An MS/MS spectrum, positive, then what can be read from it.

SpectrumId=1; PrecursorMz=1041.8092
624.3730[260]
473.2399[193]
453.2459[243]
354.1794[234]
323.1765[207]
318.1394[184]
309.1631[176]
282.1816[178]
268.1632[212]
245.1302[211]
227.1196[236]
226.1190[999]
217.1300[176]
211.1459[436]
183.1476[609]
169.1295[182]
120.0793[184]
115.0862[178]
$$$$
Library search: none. No formula scored well. Low-mass fragments fit 115.0862 C5H11N2O+. Observed at 312 s.

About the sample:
Species: Homo sapiens
Instrument: maXis
Material: breast milk
Extract: methanol-water (4:1)
Clinical group: healthy
Method: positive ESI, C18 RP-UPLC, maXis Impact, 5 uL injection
Tags: breast milk, GNPS, SEED CMI
